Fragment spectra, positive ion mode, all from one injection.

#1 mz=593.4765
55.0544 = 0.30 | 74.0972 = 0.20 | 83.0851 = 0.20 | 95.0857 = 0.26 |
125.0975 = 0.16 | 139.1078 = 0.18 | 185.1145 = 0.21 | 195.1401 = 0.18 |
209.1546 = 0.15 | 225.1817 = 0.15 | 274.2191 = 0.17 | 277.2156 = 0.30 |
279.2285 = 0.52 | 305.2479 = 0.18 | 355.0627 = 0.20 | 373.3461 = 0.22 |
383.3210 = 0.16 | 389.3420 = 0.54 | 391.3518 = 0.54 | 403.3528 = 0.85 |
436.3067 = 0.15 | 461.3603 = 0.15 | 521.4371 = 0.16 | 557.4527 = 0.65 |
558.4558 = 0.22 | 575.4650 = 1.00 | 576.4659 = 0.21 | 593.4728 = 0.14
Ion formula probably C36H65O6+. Much of the strong signal is not assigned to this ion.

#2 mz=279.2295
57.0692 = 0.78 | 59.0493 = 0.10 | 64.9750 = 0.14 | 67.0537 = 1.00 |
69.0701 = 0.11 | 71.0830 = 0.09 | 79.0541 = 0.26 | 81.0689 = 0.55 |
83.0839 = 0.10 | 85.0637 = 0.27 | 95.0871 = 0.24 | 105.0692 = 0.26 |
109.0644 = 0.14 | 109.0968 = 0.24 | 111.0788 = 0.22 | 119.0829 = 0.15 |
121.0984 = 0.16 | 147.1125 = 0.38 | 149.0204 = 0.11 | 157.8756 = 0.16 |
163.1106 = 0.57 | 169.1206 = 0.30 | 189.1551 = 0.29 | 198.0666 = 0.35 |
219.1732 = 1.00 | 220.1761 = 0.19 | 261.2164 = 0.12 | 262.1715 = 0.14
Low-mass fragments fit 105.0692 C8H9+, 81.0689 C6H9+, 79.0541 C6H7+, 69.0701 C5H9+, 67.0537 C5H7+, 59.0493 C3H7O+, 57.0692 C4H9+.

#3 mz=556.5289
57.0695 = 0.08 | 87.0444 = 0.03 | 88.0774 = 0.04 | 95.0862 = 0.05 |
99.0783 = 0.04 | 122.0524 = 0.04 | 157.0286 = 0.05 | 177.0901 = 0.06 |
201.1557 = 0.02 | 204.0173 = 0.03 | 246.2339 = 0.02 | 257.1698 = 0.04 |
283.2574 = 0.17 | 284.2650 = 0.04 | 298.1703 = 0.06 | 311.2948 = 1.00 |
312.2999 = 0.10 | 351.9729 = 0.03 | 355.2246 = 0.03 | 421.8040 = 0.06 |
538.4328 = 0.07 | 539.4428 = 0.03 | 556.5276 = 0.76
Ion formula probably C34H70NO4+. Confidence 0.65.
Fragment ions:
556.5276 precursor
311.2948 C20H39O2+
95.0862 C7H11+
57.0695 C4H9+

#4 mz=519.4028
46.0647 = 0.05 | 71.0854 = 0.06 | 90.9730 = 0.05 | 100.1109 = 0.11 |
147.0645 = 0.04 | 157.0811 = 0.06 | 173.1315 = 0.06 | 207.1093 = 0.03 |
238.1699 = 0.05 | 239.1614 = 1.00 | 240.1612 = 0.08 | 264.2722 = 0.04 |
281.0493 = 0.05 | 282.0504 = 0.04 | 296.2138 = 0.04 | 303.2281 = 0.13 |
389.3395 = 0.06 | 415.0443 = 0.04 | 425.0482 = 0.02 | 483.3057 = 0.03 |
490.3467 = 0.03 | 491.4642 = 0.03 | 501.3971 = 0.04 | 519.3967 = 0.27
Low-mass fragments fit 173.1315 C13H17+, 100.1109 C6H14N+, 71.0854 C5H11+.

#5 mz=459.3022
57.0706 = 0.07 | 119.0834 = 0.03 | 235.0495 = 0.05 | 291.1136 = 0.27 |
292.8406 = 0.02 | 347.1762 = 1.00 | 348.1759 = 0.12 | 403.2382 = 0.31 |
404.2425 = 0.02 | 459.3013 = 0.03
Ion formula probably C28H44O3P+. Likely class: Benzene and substituted derivatives. Confidence 0.78.
Structure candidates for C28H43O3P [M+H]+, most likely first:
bis(2,4-ditert-butylphenyl) hydrogen phosphite, CC(C)(C)c1ccc(OP(O)Oc2ccc(C(C)(C)C)cc2C(C)(C)C)c(C(C)(C)C)c1: 0.45
none of these: 0.55
Fragment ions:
459.3013 precursor
403.2382 C24H36O3P+
347.1762 C20H28O3P+
291.1136 C16H20O3P+
57.0706 C4H9+

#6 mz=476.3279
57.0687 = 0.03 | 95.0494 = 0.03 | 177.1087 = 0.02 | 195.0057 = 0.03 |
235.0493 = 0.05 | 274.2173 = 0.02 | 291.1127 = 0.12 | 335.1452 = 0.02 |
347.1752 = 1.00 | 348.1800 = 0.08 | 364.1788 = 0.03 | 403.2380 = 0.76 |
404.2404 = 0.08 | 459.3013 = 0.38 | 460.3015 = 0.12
[M+NH4]+ of C28H43O3P; best candidate, uncertain: bis(2,4-ditert-butylphenyl) hydrogen phosphite, CC(C)(C)c1ccc(OP(O)Oc2ccc(C(C)(C)C)cc2C(C)(C)C)c(C(C)(C)C)c1. Likely class: Benzene and substituted derivatives. Confidence 0.56.
Structure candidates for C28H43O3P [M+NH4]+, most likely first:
bis(2,4-ditert-butylphenyl) hydrogen phosphite, CC(C)(C)c1ccc(OP(O)Oc2ccc(C(C)(C)C)cc2C(C)(C)C)c(C(C)(C)C)c1: 0.56
none of these: 0.44
Fragment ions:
459.3013 C28H44O3P+
403.2380 C24H36O3P+
347.1752 C20H28O3P+
291.1127 C16H20O3P+

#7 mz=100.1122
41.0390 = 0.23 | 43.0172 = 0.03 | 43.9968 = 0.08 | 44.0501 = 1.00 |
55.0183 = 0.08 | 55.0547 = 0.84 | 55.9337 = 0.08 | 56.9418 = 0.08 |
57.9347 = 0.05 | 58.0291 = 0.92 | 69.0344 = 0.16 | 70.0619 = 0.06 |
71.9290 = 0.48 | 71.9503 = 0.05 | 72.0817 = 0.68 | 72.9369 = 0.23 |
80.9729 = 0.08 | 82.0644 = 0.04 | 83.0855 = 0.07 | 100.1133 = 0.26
Ion formula probably C6H14N+. The call may need more than this one scan.

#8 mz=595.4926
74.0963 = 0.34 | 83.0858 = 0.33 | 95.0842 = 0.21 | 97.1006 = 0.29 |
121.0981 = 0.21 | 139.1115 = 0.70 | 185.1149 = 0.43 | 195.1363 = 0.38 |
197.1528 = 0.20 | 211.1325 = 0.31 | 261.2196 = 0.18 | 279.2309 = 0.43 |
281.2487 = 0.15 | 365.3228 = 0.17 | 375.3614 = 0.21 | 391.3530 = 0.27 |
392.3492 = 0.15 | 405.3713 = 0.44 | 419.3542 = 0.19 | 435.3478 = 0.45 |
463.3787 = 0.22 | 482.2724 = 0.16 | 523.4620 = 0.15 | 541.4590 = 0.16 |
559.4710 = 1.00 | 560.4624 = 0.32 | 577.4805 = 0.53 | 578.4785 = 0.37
Ion formula probably C36H67O6+. Confidence 0.90.
Fragment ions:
577.4805 C36H65O5+
559.4710 C36H63O4+
541.4590 C36H61O3+
463.3787 C29H51O4+
435.3478 C27H47O4+
405.3713 C27H49O2+
375.3614 C26H47O+
279.2309 C18H31O2+
261.2196 C18H29O+
211.1325 C12H19O3+
197.1528 C12H21O2+
195.1363 C12H19O2+
139.1115 C9H15O+
97.1006 C7H13+
83.0858 C6H11+

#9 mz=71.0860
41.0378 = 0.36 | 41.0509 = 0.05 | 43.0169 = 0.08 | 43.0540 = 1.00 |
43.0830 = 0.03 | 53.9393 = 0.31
Ion formula C5H11+; adduct and structure open. Confidence 0.97.
Fragment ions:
43.0540 C3H7+
41.0378 C3H5+

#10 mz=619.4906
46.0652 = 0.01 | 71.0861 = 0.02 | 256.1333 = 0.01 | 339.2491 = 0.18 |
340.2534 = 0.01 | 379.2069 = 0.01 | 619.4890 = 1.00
Low-mass fragments fit 71.0861 C5H11+, 46.0652 C2H8N+.

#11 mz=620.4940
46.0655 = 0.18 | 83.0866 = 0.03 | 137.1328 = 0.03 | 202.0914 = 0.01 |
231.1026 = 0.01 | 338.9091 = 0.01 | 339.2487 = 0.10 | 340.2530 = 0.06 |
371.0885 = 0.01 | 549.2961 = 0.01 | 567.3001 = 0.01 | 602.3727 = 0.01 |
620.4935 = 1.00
Low-mass fragments fit 137.1328 C10H17+, 46.0655 C2H8N+.

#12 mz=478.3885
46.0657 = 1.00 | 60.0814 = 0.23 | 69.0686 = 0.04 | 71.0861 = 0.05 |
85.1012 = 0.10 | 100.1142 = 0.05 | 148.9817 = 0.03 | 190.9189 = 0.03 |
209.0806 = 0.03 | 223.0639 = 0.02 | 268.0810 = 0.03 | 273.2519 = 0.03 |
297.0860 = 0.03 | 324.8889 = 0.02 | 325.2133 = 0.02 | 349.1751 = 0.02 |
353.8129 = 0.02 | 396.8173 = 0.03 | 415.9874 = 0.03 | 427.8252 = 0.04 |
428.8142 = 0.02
Tentative formulas, best first: C29H52NO4+ (46% of fragment height). Assuming C29H52NO4+: fragment formulas: 85.1012 C6H13+, 71.0861 C5H11+, 60.0814 C3H10N+, 46.0657 C2H8N+.

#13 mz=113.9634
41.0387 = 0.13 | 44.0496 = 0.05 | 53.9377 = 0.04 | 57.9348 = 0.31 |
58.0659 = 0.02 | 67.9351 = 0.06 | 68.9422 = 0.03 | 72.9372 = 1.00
Reads as inorganic or metal-containing ion. Confidence 0.80.

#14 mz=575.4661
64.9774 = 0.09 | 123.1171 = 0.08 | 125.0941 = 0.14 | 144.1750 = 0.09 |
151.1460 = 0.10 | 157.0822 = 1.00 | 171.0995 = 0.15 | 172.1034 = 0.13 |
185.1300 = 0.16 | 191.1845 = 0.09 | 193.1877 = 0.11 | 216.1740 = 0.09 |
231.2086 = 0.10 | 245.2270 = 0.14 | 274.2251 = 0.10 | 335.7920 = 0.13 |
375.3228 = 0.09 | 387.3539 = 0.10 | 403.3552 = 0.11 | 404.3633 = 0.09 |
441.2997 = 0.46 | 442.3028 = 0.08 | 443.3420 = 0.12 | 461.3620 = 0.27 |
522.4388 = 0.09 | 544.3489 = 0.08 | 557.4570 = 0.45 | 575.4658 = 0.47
Low-mass fragments fit 144.1750 C9H22N+, 123.1171 C9H15+.

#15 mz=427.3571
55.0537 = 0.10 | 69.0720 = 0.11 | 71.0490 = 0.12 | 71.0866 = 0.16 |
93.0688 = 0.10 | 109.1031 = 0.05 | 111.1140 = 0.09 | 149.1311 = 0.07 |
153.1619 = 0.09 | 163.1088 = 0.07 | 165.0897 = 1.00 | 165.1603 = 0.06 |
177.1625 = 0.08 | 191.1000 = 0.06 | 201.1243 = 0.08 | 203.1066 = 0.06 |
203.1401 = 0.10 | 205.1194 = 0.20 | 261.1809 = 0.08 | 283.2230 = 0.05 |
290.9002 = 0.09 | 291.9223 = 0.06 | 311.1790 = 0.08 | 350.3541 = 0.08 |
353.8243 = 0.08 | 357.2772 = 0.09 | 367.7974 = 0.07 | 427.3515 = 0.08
C29H47O2+; most likely C29H46O2 as [M+H]+. No structure assigned. Likely class: Prenol lipids. Confidence 0.77.
Structure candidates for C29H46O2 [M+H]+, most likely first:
CC(C)=CCCC(C)=CCCC(C)CCCC1(C)CCc2c(C)c(O)c(C)c(C)c2O1: 0.19
CC(C)=CCCC(C)CCCC(C)=CCCC1(C)CCc2c(C)c(O)c(C)c(C)c2O1 (in silico): 0.03
none of these: 0.78
Fragment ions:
427.3515 precursor
357.2772 C24H37O2+
203.1066 C13H15O2+
177.1625 C13H21+
165.0897 C10H13O2+
149.1311 C11H17+
93.0688 C7H9+
71.0490 C4H7O+
55.0537 C4H7+

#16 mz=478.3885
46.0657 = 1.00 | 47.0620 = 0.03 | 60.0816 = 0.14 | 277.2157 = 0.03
Tentative formulas, best first: C29H52NO4+ (45% of fragment height). Low-mass fragments fit 46.0657 C2H8N+.

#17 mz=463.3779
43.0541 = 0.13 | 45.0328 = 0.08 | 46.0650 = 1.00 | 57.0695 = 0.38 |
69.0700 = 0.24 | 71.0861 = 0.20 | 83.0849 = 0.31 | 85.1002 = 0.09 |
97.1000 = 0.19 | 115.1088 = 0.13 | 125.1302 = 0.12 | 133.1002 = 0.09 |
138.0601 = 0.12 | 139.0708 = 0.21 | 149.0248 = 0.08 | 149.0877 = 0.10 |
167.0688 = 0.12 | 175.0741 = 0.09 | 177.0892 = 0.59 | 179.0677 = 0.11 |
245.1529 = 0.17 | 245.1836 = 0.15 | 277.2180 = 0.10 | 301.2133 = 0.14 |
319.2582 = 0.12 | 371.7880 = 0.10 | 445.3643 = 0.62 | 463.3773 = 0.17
Ion formula probably C29H51O4+. Much of the strong signal is not assigned to this ion.

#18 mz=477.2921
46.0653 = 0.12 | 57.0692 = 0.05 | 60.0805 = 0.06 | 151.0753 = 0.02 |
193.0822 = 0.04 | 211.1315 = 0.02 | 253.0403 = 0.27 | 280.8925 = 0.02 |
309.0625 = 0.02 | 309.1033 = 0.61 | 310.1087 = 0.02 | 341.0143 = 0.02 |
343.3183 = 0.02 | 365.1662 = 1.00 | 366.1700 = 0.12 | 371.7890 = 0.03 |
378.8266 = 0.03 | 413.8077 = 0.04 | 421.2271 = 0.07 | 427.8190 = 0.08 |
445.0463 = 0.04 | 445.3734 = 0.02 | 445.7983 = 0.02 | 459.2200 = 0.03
Ion formula probably C28H43FO3P+. Confidence 0.62.
Structure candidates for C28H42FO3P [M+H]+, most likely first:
CC(C)(C)c1ccc(OP(=O)(F)Oc2ccc(C(C)(C)C)cc2C(C)(C)C)c(C(C)(C)C)c1: 0.49
none of these: 0.51
Fragment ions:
421.2271 C24H35FO3P+
365.1662 C20H27FO3P+
309.1033 C16H19FO3P+
57.0692 C4H9+

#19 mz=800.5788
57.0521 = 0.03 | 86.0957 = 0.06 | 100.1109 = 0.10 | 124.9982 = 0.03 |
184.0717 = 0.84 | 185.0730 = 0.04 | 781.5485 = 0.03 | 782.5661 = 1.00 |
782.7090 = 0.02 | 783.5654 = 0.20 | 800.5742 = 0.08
Precursor loses H2O to 782.5661. Low-mass fragments fit 100.1109 C6H14N+, 86.0957 C5H12N+.

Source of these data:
Species: Homo sapiens
Instrument: 6545 Q-TOF LC/MS
Data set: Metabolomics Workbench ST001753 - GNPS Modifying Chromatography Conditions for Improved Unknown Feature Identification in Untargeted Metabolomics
